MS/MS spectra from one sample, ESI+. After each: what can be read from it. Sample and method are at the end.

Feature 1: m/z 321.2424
strong (>30%): 275.2004 [C18H27O2+ loss of C2H6O] 107.0856 [C8H11+] 81.0701 [C6H9+] 93.0700 [C7H9+] 79.0545 [C6H7+] 149.0964 [C10H13O+] 105.0700 [C8H9+] 119.0857 [C9H11+]
medium (5-30%): 321.2415 [C20H33O3+ (precursor)] 95.0856 [C7H11+] 133.1014 [C10H13+] 97.0649 [C6H9O+] 91.0543 [C7H7+] 83.0857 [C6H11+] 145.1014 [C11H13+] 95.0493 [C6H7O+] 125.0962 [C8H13O+] 163.1118 [C11H15O+]
What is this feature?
A weak lead: FA 18:4;O ethyl ester, C20H32O3, [M+H]+. Elutes at 12.8 min.

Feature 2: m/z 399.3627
strong (>30%): 109.0649 [C7H9O+] 97.0649 [C6H9O+] 399.3634 [C28H47O+ (precursor)]
medium (5-30%): 81.0701 [C6H9+] 123.0805 [C8H11O+] 95.0856 [C7H11+] 381.3524 [C28H45+ loss of H2O] 109.1012 [C8H13+] 83.0493 [C5H7O+] 79.0544 [C6H7+]
weak (<5%): 107.0856 [C8H11+] 121.1013 [C9H13+] 97.1013 [C7H13+] 93.0700 [C7H9+] 83.0857 [C6H11+] 145.1016 [C11H13+] 135.1168 [C10H15+] 159.1172 [C12H15+]
Annotation?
Tentatively campest-4-en-3-one, CC(C)C(C)CCC(C)C1CCC2C3CCC4=CC(=O)CCC4(C)C3CCC12C (C28H46O, [M+H]+). Class: Steroids and steroid derivatives. Elutes at 12.8 min.
Possible structures for C28H46O [M+H]+ (probability): campest-4-en-3-one, CC(C)C(C)CCC(C)C1CCC2C3CCC4=CC(=O)CCC4(C)C3CCC12C (70%); CCC(C)CCCC(C)C1CCC2C3CCC4=CC(=O)CCC4(C)C3CCC12C (3%); something else (27%)

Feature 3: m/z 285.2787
strong (>30%): 257.2477 [C16H33O2+ loss of C2H4] 71.0859 [C5H11+]
medium (5-30%): 89.0599 103.0755 [C5H11O2+] 85.1014 [C6H13+] 83.0857 [C6H11+] 95.0856 [C7H11+] 81.0701 [C6H9+] 109.1013 [C8H13+] 97.1013 [C7H13+] 117.0908 [C6H13O2+] 275.2581 97.0649 [C6H9O+] 121.1013 [C9H13+] 135.1167 [C10H15+] 93.0702 [C7H9+]
weak (<5%): 107.0858 [C8H11+] 83.0495 [C5H7O+]
What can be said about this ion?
A weak lead: FA 16:0 ethyl ester, C18H36O2, [M+H]+. Elutes at 12.8 min.

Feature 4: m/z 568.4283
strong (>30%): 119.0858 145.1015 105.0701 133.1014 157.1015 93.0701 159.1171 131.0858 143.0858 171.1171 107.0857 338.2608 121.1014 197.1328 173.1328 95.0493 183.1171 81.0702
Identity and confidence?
Ranked ion formulas (unconfirmed): C36H59NO2P+ 0.10. Fragments with one fitting formula: 173.1328 C13H17+, 171.1171 C13H15+, 159.1171 C12H15+, 157.1015 C12H13+, 145.1015 C11H13+, 143.0858 C11H11+, 133.1014 C10H13+, 131.0858 C10H11+, 121.1014 C9H13+, 119.0858 C9H11+, 107.0857 C8H11+, 105.0701 C8H9+, 93.0701 C7H9+, 81.0702 C6H9+. Elutes at 12.9 min.

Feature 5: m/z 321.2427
strong (>30%): 275.2007 [C18H27O2+ loss of C2H6O] 107.0857 [C8H11+] 81.0702 [C6H9+] 79.0545 [C6H7+] 149.0965 [C10H13O+] 97.0650 [C6H9O+]
medium (5-30%): 105.0701 [C8H9+] 93.0700 [C7H9+] 321.2417 [C20H33O3+ (precursor)] 119.0858 [C9H11+] 125.0964 [C8H13O+] 145.1015 [C11H13+] 133.1014 [C10H13+] 121.1014 [C9H13+] 91.0544 [C7H7+] 95.0857 [C7H11+] 95.0493 [C6H7O+] 163.1121 [C11H15O+]
Identity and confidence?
A weak lead: FA 18:4;O ethyl ester, C20H32O3, [M+H]+. Elutes at 12.9 min.

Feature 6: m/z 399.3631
strong (>30%): 109.0650 [C7H9O+] 97.0650 [C6H9O+] 399.3633 [C28H47O+ (precursor)]
medium (5-30%): 81.0702 [C6H9+] 95.0857 [C7H11+] 123.0806 [C8H11O+] 381.3528 [C28H45+ loss of H2O] 83.0494 [C5H7O+] 109.1013 [C8H13+] 107.0857 [C8H11+] 97.1014 [C7H13+] 79.0545 [C6H7+] 83.0858 [C6H11+]
weak (<5%): 159.1172 [C12H15+] 93.0700 [C7H9+] 133.1014 [C10H13+] 121.1015 [C9H13+] 145.1015
Best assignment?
Tentatively campest-4-en-3-one, CC(C)C(C)CCC(C)C1CCC2C3CCC4=CC(=O)CCC4(C)C3CCC12C (C28H46O, [M+H]+). Elutes at 13.0 min.
Possible structures for C28H46O [M+H]+ (probability): campest-4-en-3-one, CC(C)C(C)CCC(C)C1CCC2C3CCC4=CC(=O)CCC4(C)C3CCC12C (70%); CCC(C)CCCC(C)C1CCC2C3CCC4=CC(=O)CCC4(C)C3CCC12C (3%); something else (27%)

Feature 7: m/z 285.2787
strong (>30%): 257.2478 [C16H33O2+ loss of C2H4] 71.0860 [C5H11+]
medium (5-30%): 89.0599 103.0755 [C5H11O2+] 85.1014 [C6H13+] 83.0858 [C6H11+] 95.0857 [C7H11+] 97.1014 [C7H13+] 81.0702 [C6H9+] 117.0912 [C6H13O2+] 275.2585 285.2768 [C18H37O2+ (precursor)] 109.1014 [C8H13+]
weak (<5%): 107.0858 [C8H11+] 121.1012 [C9H13+] 135.1169 [C10H15+] 101.0598 [C5H9O2+] 97.0651 [C6H9O+]
Annotation?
A weak lead: FA 16:0 ethyl ester, C18H36O2, [M+H]+. Elutes at 13.0 min.

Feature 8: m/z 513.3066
strong (>30%): 81.0702 [C6H9+] 95.0857 [C7H11+] 337.2739 [C21H37O3+] 85.0287 [C4H5O2+] 109.1015 [C8H13+] 263.2370 [C18H31O+] 93.0701 [C7H9+] 121.1014 [C9H13+]
medium (5-30%): 141.0185 [C6H5O4+] 83.0859 [C6H11+] 107.0857 [C8H11+] 79.0546 [C6H7+] 123.1170 [C9H15+] 113.0235 [C5H5O3+] 73.0288 [C3H5O2+] 245.2263 [C18H29+] 133.1015 [C10H13+] 91.0544 [C7H7+]
What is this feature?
Tentatively CCCCCCCCC=CCCCCCCCC(=O)OCC(O)COC(=O)CC(O)(CC(=O)O)C(=O)O or a related isomer (C27H46O10, [M+H-H2O]+). Class: Fatty Acyls. Elutes at 13.0 min.

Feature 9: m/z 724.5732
strong (>30%): 262.2532 [C18H32N+]
medium (5-30%): 544.5097 [C36H66NO2+] 94.0653 [C6H8N+] 81.0702 [C6H9+] 93.0701 [C7H9+] 95.0857 [C7H11+] 250.2533 [C17H32N+] 546.5250 [C36H68NO2+] 280.2635 [C18H34NO+] 79.0545 [C6H7+]
weak (<5%): 121.1014 [C9H13+] 91.0544 [C7H7+] 95.0732 96.0810 [C6H10N+] 245.2267 [C18H29+] 107.0858 [C8H11+] 119.0858 [C9H11+] 105.0701
Which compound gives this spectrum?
Probably HexCer 36:3;O2, C42H77NO8, as [M+H]+. Elutes at 13.1 min.

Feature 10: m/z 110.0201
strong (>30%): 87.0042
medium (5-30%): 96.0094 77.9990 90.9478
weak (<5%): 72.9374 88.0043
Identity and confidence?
Reads as magnesium adduct ion (MgC2H4N3O+). Elutes at 13.1 min.

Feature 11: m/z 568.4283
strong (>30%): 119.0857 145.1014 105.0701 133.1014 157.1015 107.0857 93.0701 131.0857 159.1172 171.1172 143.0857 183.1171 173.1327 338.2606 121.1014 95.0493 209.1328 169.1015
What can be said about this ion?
Ranked ion formulas (unconfirmed): C36H59NO2P+ 0.09. Fragments with one fitting formula: 173.1327 C13H17+, 171.1172 C13H15+, 169.1015 C13H13+, 159.1172 C12H15+, 157.1015 C12H13+, 145.1014 C11H13+, 143.0857 C11H11+, 133.1014 C10H13+, 131.0857 C10H11+, 121.1014 C9H13+, 119.0857 C9H11+, 107.0857 C8H11+, 105.0701 C8H9+, 93.0701 C7H9+. Elutes at 13.1 min.

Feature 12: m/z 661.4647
strong (>30%): 661.4640 [C37H66NaO8+ (precursor)] 349.1992 [C18H30NaO5+]
medium (5-30%): 405.2231 [C21H34NaO6+]
weak (<5%): 95.0856 [C7H11+] 137.0596 [C8H9O2+] 81.0701 [C6H9+] 109.1012 [C8H13+] 459.2176 313.2729 [C19H37O3+] 71.0859 [C5H11+] 592.2708 83.0856 123.1169 601.3180 123.0807
Annotation?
Tentatively CCCCCC(O)C=CC1C(O)CC(O)C1CC=CCC(=O)OC(CO)COC(=O)CCCCCCCCCCCCC(C)C or a related isomer (C37H66O8, [M+Na]+). Class: Fatty Acyls. Elutes at 13.1 min.
Possible structures for C37H66O8 [M+Na]+ (probability): CCCCCC(O)C=CC1C(O)CC(O)C1CC=CCC(=O)OCC(O)COC(=O)CCCCCCCCCCCCC(C)C (16%); CCCCCCCCCCCCCCCC(=O)OCC(O)COC(=O)CC=CCC1C(O)CC(O)C1C=CC(O)CCCCC (9%); CCCCCC(O)C=CC1C(O)CC(O)C1CC=CCC(=O)OC(CO)COC(=O)CCCCCCCCCCCCC(C)C (3%); CCCCCCCCCCCCCCCC(=O)OCC(CO)OC(=O)CC=CCC1C(O)CC(O)C1C=CC(O)CCCCC (3%); something else (69%)

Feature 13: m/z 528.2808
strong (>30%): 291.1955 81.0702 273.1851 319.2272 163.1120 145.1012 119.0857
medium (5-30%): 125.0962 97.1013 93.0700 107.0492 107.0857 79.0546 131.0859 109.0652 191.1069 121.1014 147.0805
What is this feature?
Ranked ion formulas (unconfirmed): C26H42NO10+ 0.65. If C26H42NO10+: peaks explained: 319.2272 C20H31O3+, 291.1955 C18H27O3+, 273.1851 C18H25O2+, 191.1069 C12H15O2+, 163.1120 C11H15O+, 147.0805 C10H11O+, 145.1012 C11H13+, 131.0859 C10H11+, 125.0962 C8H13O+, 121.1014 C9H13+, 119.0857 C9H11+, 109.0652 C7H9O+, 107.0857 C8H11+, 107.0492 C7H7O+, 97.1013 C7H13+, 93.0700 C7H9+, 81.0702 C6H9+, 79.0546 C6H7+. Elutes at 13.1 min.

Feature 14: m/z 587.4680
strong (>30%): 311.2581 [C19H35O3+] 333.2427 [C21H33O3+] 259.2059 [C18H27O+] 119.0858 [C9H11+] 93.0701 [C7H9+] 147.1171 [C11H15+] 105.0700 [C8H9+] 133.1015 [C10H13+] 241.1956 [C18H25+] 83.0858 [C6H11+] 81.0702 [C6H9+] 91.0544 [C7H7+] 95.0857 [C7H11+] 107.0857 [C8H11+] 161.1329 [C12H17+] 97.1014 [C7H13+] 121.1014 [C9H13+] 79.0545 [C6H7+]
Best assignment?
Best ion formula, uncertain: C37H63O5+. Elutes at 13.2 min.

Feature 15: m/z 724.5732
strong (>30%): 262.2531 [C18H32N+]
medium (5-30%): 544.5095 [C36H66NO2+] 94.0653 [C6H8N+] 93.0700 [C7H9+] 81.0701 [C6H9+] 95.0857 [C7H11+] 250.2532 [C17H32N+] 546.5250 [C36H68NO2+] 280.2635 [C18H34NO+] 79.0545 [C6H7+] 91.0544 [C7H7+]
weak (<5%): 121.1014 [C9H13+] 107.0857 [C8H11+] 96.0810 [C6H10N+] 105.0700 [C8H9+] 119.0857 [C9H11+] 95.0731 562.5204
Best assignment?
Probably HexCer 36:3;O2, C42H77NO8, as [M+H]+. Elutes at 13.2 min.

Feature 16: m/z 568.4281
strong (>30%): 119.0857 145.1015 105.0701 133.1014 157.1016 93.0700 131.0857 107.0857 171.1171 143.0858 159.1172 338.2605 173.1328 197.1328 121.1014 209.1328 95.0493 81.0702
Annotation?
Ranked ion formulas (unconfirmed): C36H59NO2P+ 0.11. Fragments with one fitting formula: 173.1328 C13H17+, 171.1171 C13H15+, 159.1172 C12H15+, 157.1016 C12H13+, 145.1015 C11H13+, 143.0858 C11H11+, 133.1014 C10H13+, 131.0857 C10H11+, 121.1014 C9H13+, 119.0857 C9H11+, 107.0857 C8H11+, 105.0701 C8H9+, 93.0700 C7H9+, 81.0702 C6H9+. Elutes at 13.2 min.

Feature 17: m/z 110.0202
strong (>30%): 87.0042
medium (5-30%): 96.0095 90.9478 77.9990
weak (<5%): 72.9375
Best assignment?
Reads as magnesium adduct ion (MgC2H4N3O+). Elutes at 13.3 min.

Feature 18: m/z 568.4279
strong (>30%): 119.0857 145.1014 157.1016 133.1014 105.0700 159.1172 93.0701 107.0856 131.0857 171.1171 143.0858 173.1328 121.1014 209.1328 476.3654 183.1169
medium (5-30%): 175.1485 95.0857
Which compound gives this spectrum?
Ranked ion formulas (unconfirmed): C36H59NO2P+ 0.09. Fragments with one fitting formula: 173.1328 C13H17+, 171.1171 C13H15+, 159.1172 C12H15+, 157.1016 C12H13+, 145.1014 C11H13+, 143.0858 C11H11+, 133.1014 C10H13+, 131.0857 C10H11+, 121.1014 C9H13+, 119.0857 C9H11+, 107.0856 C8H11+, 105.0700 C8H9+, 95.0857 C7H11+, 93.0701 C7H9+. Elutes at 13.4 min.

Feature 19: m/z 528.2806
strong (>30%): 291.1955 [C18H27O3+] 89.0599 [C4H9O2+] 81.0701 [C6H9+] 319.2272 [C20H31O3+] 133.0862 [C6H13O3+] 273.1850 [C18H25O2+] 163.1118 [C11H15O+]
medium (5-30%): 119.0858 [C9H11+] 125.0962 [C8H13O+] 79.0544 [C6H7+] 97.1015 [C7H13+] 107.0858 [C8H11+] 93.0700 [C7H9+] 191.1070 [C12H15O2+] 447.3482 121.1015 [C9H13+] 177.1121 [C8H17O4+] 145.1014 [C11H13+]
What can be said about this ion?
Likely formula C26H38O10 ([M+NH4]+, ion C26H42NO10+). Another ion of the same compound would help confirm this. Elutes at 13.6 min.

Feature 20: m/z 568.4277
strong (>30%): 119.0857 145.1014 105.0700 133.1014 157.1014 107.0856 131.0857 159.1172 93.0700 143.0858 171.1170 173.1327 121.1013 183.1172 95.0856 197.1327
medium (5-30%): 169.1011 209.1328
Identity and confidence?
Ranked ion formulas (unconfirmed): C36H59NO2P+ 0.10. Fragments with one fitting formula: 173.1327 C13H17+, 171.1170 C13H15+, 169.1011 C13H13+, 159.1172 C12H15+, 157.1014 C12H13+, 145.1014 C11H13+, 143.0858 C11H11+, 133.1014 C10H13+, 131.0857 C10H11+, 121.1013 C9H13+, 119.0857 C9H11+, 107.0856 C8H11+, 105.0700 C8H9+, 95.0856 C7H11+, 93.0700 C7H9+. Elutes at 13.7 min.

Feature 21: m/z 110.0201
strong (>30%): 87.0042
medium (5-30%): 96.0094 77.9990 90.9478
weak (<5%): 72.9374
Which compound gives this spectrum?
Reads as magnesium adduct ion (MgC2H4N3O+). Elutes at 13.7 min.

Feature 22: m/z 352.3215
strong (>30%): 81.0701 [C6H9+] 95.0856 [C7H11+] 335.2946 [C22H39O2+ loss of NH3] 109.1013 [C8H13+] 123.1169 [C9H15+]
medium (5-30%): 83.0857 [C6H11+] 352.3214 [C22H42NO2+ (precursor)] 137.1326 [C10H17+] 79.0545 [C6H7+] 71.0859 [C5H11+] 121.1014 [C9H13+] 97.1013 [C7H13+] 317.2843 [C22H37O+ loss of H2O + NH3] 93.0699 [C7H9+] 107.0856 [C8H11+] 135.1169 [C10H15+] 127.1118 [C8H15O+] 161.1326 [C12H17+]
What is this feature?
A weak lead: FA 22:3, C22H38O2, [M+NH4]+. Elutes at 13.8 min.

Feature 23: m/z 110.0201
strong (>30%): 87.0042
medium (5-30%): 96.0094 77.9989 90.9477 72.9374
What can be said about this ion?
Reads as magnesium adduct ion (MgC2H4N3O+). Elutes at 13.9 min.

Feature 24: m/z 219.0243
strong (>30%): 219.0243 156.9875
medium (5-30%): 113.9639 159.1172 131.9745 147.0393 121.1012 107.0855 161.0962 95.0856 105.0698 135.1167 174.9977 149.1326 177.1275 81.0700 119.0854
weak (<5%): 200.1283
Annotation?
Reads as iron adduct ion (FeC6H15N2OS+). This scan alone may not settle the call. Elutes at 13.9 min.

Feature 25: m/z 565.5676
strong (>30%): 282.2791 [C18H36NO+] 310.3102 [C20H40NO+]
medium (5-30%): 281.2950 [C18H37N2+] 309.3261 [C20H41N2+] 299.3055 [C18H39N2O+] 327.3374 [C20H43N2O+] 565.5653 [C36H73N2O2+ (precursor)]
weak (<5%): 81.0702 95.0856 71.0858
Identity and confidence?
[M+H]+ of C36H72N2O2; probably N-[2-(hexadecanoylamino)ethyl]octadecanamide, CCCCCCCCCCCCCCCCCC(=O)NCCNC(=O)CCCCCCCCCCCCCCC or a near isomer. Class: Fatty Acyls. Elutes at 13.9 min.
Possible structures for C36H72N2O2 [M+H]+ (probability): N-[2-(hexadecanoylamino)ethyl]octadecanamide, CCCCCCCCCCCCCCCCCC(=O)NCCNC(=O)CCCCCCCCCCCCCCC (73%); something else (27%)

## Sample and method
Source given for the study: Solanum lycopersicum
Acquired on: Q Exactive
Study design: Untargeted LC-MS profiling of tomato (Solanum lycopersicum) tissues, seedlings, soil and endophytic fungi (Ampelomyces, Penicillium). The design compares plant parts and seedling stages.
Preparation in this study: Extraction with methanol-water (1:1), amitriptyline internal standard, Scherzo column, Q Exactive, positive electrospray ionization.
Material: soil
Method: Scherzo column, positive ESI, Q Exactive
Extract: methanol-water (1:1)
Project: Tomato Endophyte Positive Mode
Accession: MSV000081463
